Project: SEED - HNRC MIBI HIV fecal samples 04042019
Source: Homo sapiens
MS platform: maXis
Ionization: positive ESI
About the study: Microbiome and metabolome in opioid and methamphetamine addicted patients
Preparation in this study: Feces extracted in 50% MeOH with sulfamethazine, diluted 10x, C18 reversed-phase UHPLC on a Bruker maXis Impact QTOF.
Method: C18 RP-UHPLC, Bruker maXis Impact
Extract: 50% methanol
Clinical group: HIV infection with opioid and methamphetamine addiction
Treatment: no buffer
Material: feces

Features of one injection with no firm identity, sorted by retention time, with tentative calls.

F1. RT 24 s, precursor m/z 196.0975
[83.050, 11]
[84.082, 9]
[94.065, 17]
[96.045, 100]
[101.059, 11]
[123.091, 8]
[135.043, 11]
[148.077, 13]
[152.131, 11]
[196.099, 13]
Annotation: Ion formula C10H14NO3+; adduct and structure open. A better scan would help confirm this.
Fragment ions: 83.050 = C5H7O+; 84.082 = C5H10N+; 94.065 = C6H8N+; 96.045 = C5H6NO+; 101.059 = C5H9O2+; 148.077 = C9H10NO+; 196.099 = precursor

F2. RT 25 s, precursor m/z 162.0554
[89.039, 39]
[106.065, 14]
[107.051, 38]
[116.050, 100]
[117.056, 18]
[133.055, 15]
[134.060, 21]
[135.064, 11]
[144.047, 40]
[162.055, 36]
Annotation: Ion C9H8NO2+, likely [M+H]+ of C9H7NO2; structure open. A better scan would help confirm this.
Fragment ions: 89.039 = C7H5+; 106.065 = C7H8N+; 116.050 = C8H6N+; 134.060 = C8H8NO+; 162.055 = precursor

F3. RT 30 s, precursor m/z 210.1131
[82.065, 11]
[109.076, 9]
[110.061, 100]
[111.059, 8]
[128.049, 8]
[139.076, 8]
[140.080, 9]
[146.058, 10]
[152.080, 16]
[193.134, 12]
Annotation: Ion C11H16NO3+, likely [M+H]+ of C11H15NO3; structure open.
Fragment ions: 82.065 = C5H8N+; 110.061 = C6H8NO+; 128.049 = C9H6N+; 139.076 = C8H11O2+

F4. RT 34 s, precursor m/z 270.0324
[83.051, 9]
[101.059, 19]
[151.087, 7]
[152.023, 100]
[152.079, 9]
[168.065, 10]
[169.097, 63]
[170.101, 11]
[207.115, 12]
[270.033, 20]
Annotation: [M+Na]+ of C8H10FN3O3S; best candidate, uncertain: Emtricitabine, Nc1nc(=O)n(C2CSC(CO)O2)cc1F. Likely class: Nucleoside and nucleotide analogues.
Ranked candidates for C8H10FN3O3S [M+Na]+: Emtricitabine, Nc1nc(=O)n(C2CSC(CO)O2)cc1F: 0.58; Nc1nc(=O)n(C2COC(CO)S2)cc1F: 0.04; other: 0.38
Fragment ions: 152.023 = C4H4FN3NaO+; 168.065 = C8H10NO3+; 270.033 = precursor

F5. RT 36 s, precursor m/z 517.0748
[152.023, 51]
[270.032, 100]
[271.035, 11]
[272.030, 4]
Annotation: Ion formula probably C16H20F2N6NaO6S2+. Likely class: Nucleoside and nucleotide analogues.

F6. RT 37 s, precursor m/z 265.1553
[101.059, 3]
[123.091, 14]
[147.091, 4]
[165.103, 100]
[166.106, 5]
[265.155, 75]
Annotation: Ion C14H21N2O3+, likely [M+H]+ of C14H20N2O3; structure open. A better scan would help confirm this.
Ranked candidates for C14H20N2O3 [M+H]+: 2-(5-aminopentanoylamino)-3-phenylpropanoic acid, NCCCCC(=O)NC(Cc1ccccc1)C(=O)O: 0.17; 2-(4-aminopentanoylamino)-3-phenylpropanoic acid, CC(N)CCC(=O)NC(Cc1ccccc1)C(=O)O: 0.08; 2-[(4-amino-2-methylbutanoyl)amino]-3-phenylpropanoic acid, CC(CCN)C(=O)NC(Cc1ccccc1)C(=O)O: 0.03; other: 0.72
Fragment ions: 123.091 = C7H11N2+; 165.103 = C9H13N2O+; 265.155 = precursor

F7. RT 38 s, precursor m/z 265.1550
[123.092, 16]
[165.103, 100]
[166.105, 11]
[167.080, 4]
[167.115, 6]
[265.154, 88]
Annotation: Tentatively 2-(5-aminopentanoylamino)-3-phenylpropanoic acid, NCCCCC(=O)NC(Cc1ccccc1)C(=O)O or a related isomer (C14H20N2O3, [M+H]+). Likely class: Carboxylic acids and derivatives. A better scan would help confirm this.
Ranked candidates for C14H20N2O3 [M+H]+: 2-(5-aminopentanoylamino)-3-phenylpropanoic acid, NCCCCC(=O)NC(Cc1ccccc1)C(=O)O: 0.21; 2-(4-aminopentanoylamino)-3-phenylpropanoic acid, CC(N)CCC(=O)NC(Cc1ccccc1)C(=O)O: 0.10; 2-[(4-amino-2-methylbutanoyl)amino]-3-phenylpropanoic acid, CC(CCN)C(=O)NC(Cc1ccccc1)C(=O)O: 0.04; other: 0.65
Fragment ions: 123.092 = C7H11N2+; 165.103 = C9H13N2O+; 265.154 = precursor

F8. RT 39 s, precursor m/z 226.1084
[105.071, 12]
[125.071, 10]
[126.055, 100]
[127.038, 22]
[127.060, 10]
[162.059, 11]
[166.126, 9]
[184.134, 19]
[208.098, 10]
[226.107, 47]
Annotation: Ion formula probably C11H16NO4+.
Fragment ions: 105.071 = C8H9+; 126.055 = C6H8NO2+; 127.038 = C6H7O3+; 208.098 = C11H14NO3+; 226.107 = precursor

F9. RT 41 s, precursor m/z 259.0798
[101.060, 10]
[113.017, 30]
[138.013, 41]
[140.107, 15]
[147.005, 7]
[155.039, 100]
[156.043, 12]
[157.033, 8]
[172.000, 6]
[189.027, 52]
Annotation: [M+H]+ of C8H14N6S2, probably N=C(N)CCSCc1csc(N=C(N)N)n1. Likely class: Azoles.
Ranked candidates for C8H14N6S2 [M+H]+: N=C(N)CCSCc1csc(N=C(N)N)n1: 0.74; other: 0.26
Fragment ions: 113.017 = C4H5N2S+; 138.013 = C5H4N3S+; 147.005 = C4H7N2S2+; 155.039 = C5H7N4S+ from *Cc1csc(N=C(N)N)n1; 172.000 = C5H6N3S2+; 189.027 = C5H9N4S2+ from *SCc1csc(N=C(N)N)n1

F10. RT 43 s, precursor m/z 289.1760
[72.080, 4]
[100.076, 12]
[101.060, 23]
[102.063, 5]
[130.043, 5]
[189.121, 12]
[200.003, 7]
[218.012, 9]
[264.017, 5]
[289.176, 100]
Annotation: Ion formula probably C13H25N2O5+.

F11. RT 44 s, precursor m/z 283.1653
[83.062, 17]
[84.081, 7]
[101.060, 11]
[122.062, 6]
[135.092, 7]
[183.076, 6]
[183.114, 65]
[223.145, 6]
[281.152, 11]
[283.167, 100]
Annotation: Ion formula probably C14H23N2O4+.
Fragment ions: 84.081 = C5H10N+; 101.060 = C5H9O2+; 135.092 = C8H11N2+; 183.076 = C8H11N2O3+; 183.114 = C9H15N2O2+; 223.145 = C12H19N2O2+; 283.167 = precursor

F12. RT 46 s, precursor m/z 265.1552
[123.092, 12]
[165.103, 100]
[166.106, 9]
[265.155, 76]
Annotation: Tentative formulas, best first: C14H21N2O3+ 0.85. The first would be C14H20N2O3 as [M+H]+. Under C14H21N2O3+: fragments: 165.103 C9H13N2O+, 123.092 C7H11N2+.

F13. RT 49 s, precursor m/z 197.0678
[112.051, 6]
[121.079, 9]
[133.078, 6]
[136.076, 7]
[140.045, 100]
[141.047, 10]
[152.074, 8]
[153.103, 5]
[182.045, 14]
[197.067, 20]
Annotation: Tentatively 1,7-dimethyluric acid, Cn1c(=O)[nH]c2[nH]c(=O)n(C)c2c1=O or a related isomer (C7H8N4O3, [M+H]+). A better scan would help confirm this.
Ranked candidates for C7H8N4O3 [M+H]+: 1,7-dimethyluric acid, Cn1c(=O)[nH]c2[nH]c(=O)n(C)c2c1=O: 0.17; 1,9-dimethyluric acid, Cn1c(=O)[nH]c2c([nH]c(=O)n2C)c1=O: 0.05; other: 0.78
Fragment ions: 112.051 = C4H6N3O+; 140.045 = C5H6N3O2+; 197.067 = precursor

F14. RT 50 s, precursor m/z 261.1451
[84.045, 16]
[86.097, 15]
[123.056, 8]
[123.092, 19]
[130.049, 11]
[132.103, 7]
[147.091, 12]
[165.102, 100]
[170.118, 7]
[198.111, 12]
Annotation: [M+H]+ of C11H20N2O5; probably gamma-Glutamylleucine, CC(C)CC(NC(=O)CCC(N)C(=O)O)C(=O)O or a near isomer. Likely class: Carboxylic acids and derivatives. A better scan would help confirm this.
Ranked candidates for C11H20N2O5 [M+H]+: gamma-Glutamylleucine, CC(C)CC(NC(=O)CCC(N)C(=O)O)C(=O)O: 0.39; gamma-Glu-Ile, CCC(C)C(NC(=O)CCC(N)C(=O)O)C(=O)O: 0.04; CC(C)CC(NC(CCC(N)=O)C(=O)O)C(=O)O: 0.03; other: 0.54
Fragment ions: 84.045 = C4H6NO+; 86.097 = C5H12N+; 123.056 = C6H7N2O+; 123.092 = C7H11N2+; 130.049 = C5H8NO3+; 132.103 = C6H14NO2+; 147.091 = C9H11N2+; 165.102 = C9H13N2O+; 170.118 = C9H16NO2+

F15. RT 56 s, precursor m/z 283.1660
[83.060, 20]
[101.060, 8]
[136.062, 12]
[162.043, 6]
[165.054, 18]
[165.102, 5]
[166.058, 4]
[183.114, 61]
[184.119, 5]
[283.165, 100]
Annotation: Tentative formulas, best first: C14H23N2O4+ 0.84. The first would be C14H22N2O4 as [M+H]+. Under C14H23N2O4+: assigned ions: 183.114 C9H15N2O2+, 165.102 C9H13N2O+, 165.054 C9H9O3+, 101.060 C5H9O2+, 83.060 C4H7N2+.
